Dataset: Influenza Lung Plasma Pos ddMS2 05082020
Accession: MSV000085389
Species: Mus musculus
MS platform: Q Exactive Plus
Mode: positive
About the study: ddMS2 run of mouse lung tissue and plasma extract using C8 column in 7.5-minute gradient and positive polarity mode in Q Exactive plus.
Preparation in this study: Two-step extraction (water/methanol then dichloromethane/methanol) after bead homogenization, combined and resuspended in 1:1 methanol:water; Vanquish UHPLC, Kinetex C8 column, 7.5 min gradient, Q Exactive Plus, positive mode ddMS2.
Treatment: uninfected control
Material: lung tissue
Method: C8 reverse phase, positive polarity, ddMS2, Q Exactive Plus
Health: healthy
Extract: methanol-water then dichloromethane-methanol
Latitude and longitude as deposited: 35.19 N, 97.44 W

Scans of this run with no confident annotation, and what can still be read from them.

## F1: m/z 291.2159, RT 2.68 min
(57.0343, 100%) (C3H5O+)|(59.0500, 27%) (C3H7O+)|(81.0706, 7%) (C6H9+)|(99.0810, 13%) (C6H11O+)|(115.0759, 11%) (C6H11O2+)|(117.0914, 5%) (C6H13O2+)|(157.1226, 24%) (C9H17O2+)|(249.1852, 4%)
Annotation: [M+H]+ of C15H30O5; a weak lead is C=CCOCC(C)OCC(C)OCC(C)OCC(C)O or something close to it. Confidence 0.51.
Ranked candidates for C15H30O5 [M+H]+: C=CCOCC(C)OCC(C)OCC(C)OCC(C)O: 0.40; 2-[2-[2-(2-prop-2-enoxypropoxy)propoxy]propoxy]propan-1-ol, C=CCOC(C)COC(C)COC(C)COC(C)CO: 0.18; none of these: 0.42

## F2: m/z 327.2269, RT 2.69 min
(57.0707, 13%) (C4H9+)|(71.0863, 12%) (C5H11+)|(79.0548, 4%) (C6H7+)|(81.0706, 18%) (C6H9+)|(109.0653, 7%) (C7H9O+)|(152.0709, 72%) (C8H10NO2+)|(180.0658, 100%)|(198.0766, 8%) (C9H12NO4+)|(310.2013, 11%) (C17H28NO4+)
Annotation: C17H31N2O4+; most likely C17H27NO4 as [M+NH4]+. No structure assigned. Confidence 0.85.

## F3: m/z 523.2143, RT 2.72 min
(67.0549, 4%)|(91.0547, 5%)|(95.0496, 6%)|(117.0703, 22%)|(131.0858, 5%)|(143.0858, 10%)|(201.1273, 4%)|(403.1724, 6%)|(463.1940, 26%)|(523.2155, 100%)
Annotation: Fragments with one fitting formula: 143.0858 C11H11+, 131.0858 C10H11+, 117.0703 C9H9+, 95.0496 C6H7O+, 91.0547 C7H7+, 67.0549 C5H7+. Commonly read as 91.0547 (benzyl or tropylium), though other structures fit. Candidate ion formulas, none certain: C21H35N2O13+ (score 0.12, explains 92%). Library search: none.

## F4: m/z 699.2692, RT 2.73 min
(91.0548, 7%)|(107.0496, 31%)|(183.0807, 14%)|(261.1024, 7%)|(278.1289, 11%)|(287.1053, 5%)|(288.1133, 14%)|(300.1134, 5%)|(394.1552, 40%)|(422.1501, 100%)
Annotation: Fragments with one fitting formula: 107.0496 C7H7O+, 91.0548 C7H7+. Formula: undetermined. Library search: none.

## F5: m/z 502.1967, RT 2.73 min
(91.0549, 25%) (C7H7+)|(107.0497, 62%) (C7H7O+)|(134.0602, 16%) (C8H8NO+)|(304.1089, 17%) (C18H14N3O2+)|(310.1075, 28%) (C18H16NO4+)|(325.1179, 19%)|(361.2728, 16%)|(410.1513, 25%) (C25H20N3O3+)|(470.1718, 100%) (C27H24N3O5+)|(502.1999, 47%) (C28H28N3O6+ precursor)
Annotation: C28H28N3O6+; most likely C28H27N3O6 as [M+H]+. No structure assigned. Confidence 0.86.

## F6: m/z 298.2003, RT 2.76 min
(56.0503, 14%) (C3H6N+)|(95.0861, 15%) (C7H11+)|(109.1017, 21%) (C8H13+)|(136.1124, 29%) (C9H14N+)|(165.0913, 18%) (C10H13O2+)|(182.1180, 30%) (C10H16NO2+)|(238.1805, 24%) (C14H24NO2+)|(256.1909, 60%) (C14H26NO3+)|(280.2636, 100%)|(298.2013, 44%) (C16H28NO4+ precursor)
Annotation: Ion formula probably C16H28NO4+. A better scan would help confirm this. Confidence 0.79.

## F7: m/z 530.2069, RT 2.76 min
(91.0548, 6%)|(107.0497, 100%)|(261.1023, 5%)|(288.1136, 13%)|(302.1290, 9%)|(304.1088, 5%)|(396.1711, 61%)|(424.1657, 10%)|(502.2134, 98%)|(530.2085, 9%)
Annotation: Fragments with one fitting formula: 107.0497 C7H7O+, 91.0548 C7H7+. Candidate ion formulas, none certain: C33H28N3O4+ (score 0.14, explains 98%). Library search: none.

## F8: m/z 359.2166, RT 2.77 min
(79.0549, 16%) (C6H7+)|(84.0815, 7%) (C5H10N+)|(93.0704, 10%) (C7H9+)|(106.0657, 10%) (C7H8N+)|(133.0890, 9%)|(135.1170, 7%) (C10H15+)|(145.1015, 6%) (C11H13+)|(162.1280, 100%) (C11H16N+)|(222.1490, 7%) (C13H20NO2+)|(282.1702, 40%) (C15H24NO4+)
Annotation: C17H31N2O6+; most likely C17H27NO6 as [M+NH4]+. No structure assigned. Confidence 0.75.

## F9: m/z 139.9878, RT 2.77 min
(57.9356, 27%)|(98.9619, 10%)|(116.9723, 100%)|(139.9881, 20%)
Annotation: Reads as inorganic or metal-containing ion. Confidence 0.80.

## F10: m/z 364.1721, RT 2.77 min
(79.0549, 4%) (C6H7+)|(93.0706, 7%) (C7H9+)|(106.0656, 3%) (C7H8N+)|(107.0860, 4%) (C8H11+)|(162.1281, 10%) (C11H16N+)|(180.1383, 3%) (C11H18NO+)|(244.1316, 3%) (C13H19NNaO2+)|(287.1496, 4%) (C14H23O6+)|(304.1521, 15%) (C15H23NNaO4+)|(364.1732, 100%) (C17H27NNaO6+ precursor)
Annotation: C17H27NNaO6+; most likely C17H27NO6 as [M+Na]+. No structure assigned. Confidence 0.74.

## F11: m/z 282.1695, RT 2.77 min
(79.0549, 29%) (C6H7+)|(84.0814, 9%) (C5H10N+)|(93.0705, 13%) (C7H9+)|(106.0656, 13%) (C7H8N+)|(107.0860, 6%) (C8H11+)|(132.0809, 6%) (C9H10N+)|(133.0890, 14%) (C9H11N+•)|(135.1171, 8%) (C10H15+)|(162.1280, 100%) (C11H16N+)|(180.1385, 10%) (C11H18NO+)
Annotation: C15H24NO4+; most likely C15H23NO4 as [M+H]+. No structure assigned. Confidence 0.85.

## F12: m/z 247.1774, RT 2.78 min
(57.0708, 10%) (C4H9+)|(59.0500, 5%) (C3H7O+)|(91.0551, 5%) (C7H7+)|(93.0705, 5%) (C7H9+)|(105.0707, 6%) (C8H9+)|(119.0864, 4%) (C9H11+)|(124.0872, 100%)|(133.1019, 5%) (C10H13+)|(229.1027, 5%)|(247.1788, 92%) (C13H24N2NaO+ precursor)
Annotation: [M+Na]+ of C13H24N2O, probably Dicyclohexylurea, O=C(NC1CCCCC1)NC1CCCCC1. This ion alone may not settle the call. Confidence 0.80.

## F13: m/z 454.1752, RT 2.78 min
(91.0548, 16%) (C7H7+)|(107.0496, 89%) (C7H7O+)|(183.0807, 21%) (C13H11O+)|(197.0714, 12%) (C12H9N2O+)|(261.1022, 31%) (C17H13N2O+)|(287.1053, 10%) (C15H15N2O4+)|(288.1133, 29%) (C18H14N3O+)|(394.1550, 58%) (C25H20N3O2+)|(422.1498, 54%)|(454.1765, 100%) (C27H24N3O4+ precursor)
Annotation: C27H24N3O4+; most likely C27H23N3O4 as [M+H]+. No structure assigned. Confidence 0.82.
Ranked candidates for C27H23N3O4 [M+H]+: COC1(Cc2ccc(O)cc2)N=C2C(Cc3ccccc3)=NC(c3ccc(O)cc3)=CN2C1=O (in silico): 0.20; none of these: 0.80

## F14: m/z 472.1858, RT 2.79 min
(107.0496, 66%) (C7H7O+)|(121.0288, 42%) (C7H5O2+)|(137.0600, 71%) (C8H9O2+)|(278.1292, 49%) (C17H16N3O+)|(320.1395, 100%) (C19H18N3O2+)|(394.1553, 41%) (C25H20N3O2+)|(422.1500, 25%) (C26H20N3O3+)|(440.1609, 55%) (C26H22N3O4+)|(454.1763, 79%) (C27H24N3O4+)|(472.1868, 33%) (C27H26N3O5+ precursor)
Annotation: C27H26N3O5+; most likely C27H25N3O5 as [M+H]+. No structure assigned. Confidence 0.87.
Ranked candidates for C27H25N3O5 [M+H]+: COC(c1ccc(O)cc1)C1(O)NC2=C(Cc3ccccc3)NC(c3ccc(O)cc3)=CN2C1=O (in silico): 0.13; none of these: 0.87

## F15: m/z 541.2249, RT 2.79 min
(67.0550, 10%) (C5H7+)|(79.0549, 10%) (C6H7+)|(91.0548, 16%) (C7H7+)|(105.0704, 9%) (C8H9+)|(117.0703, 25%) (C9H9+)|(131.0859, 43%) (C10H11+)|(145.1015, 16%) (C11H13+)|(159.1172, 22%) (C12H15+)|(481.2051, 21%) (C22H34NaO10+)|(541.2267, 100%) (C24H38NaO12+ precursor)
Annotation: C24H38NaO12+; most likely C24H38O12 as [M+Na]+. No structure assigned. Confidence 0.73.
Ranked candidates for C24H38O12 [M+Na]+: (3,5,7,9,11-pentaacetyloxy-10-methylundecyl) acetate, CC(=O)OCCC(CC(CC(CC(OC(C)=O)C(C)COC(C)=O)OC(C)=O)OC(C)=O)OC(C)=O: 0.13; CC(=O)OCCC(CC(CC(CC(CC(C)OC(C)=O)OC(C)=O)OC(C)=O)OC(C)=O)OC(C)=O (in silico): 0.09; none of these: 0.78
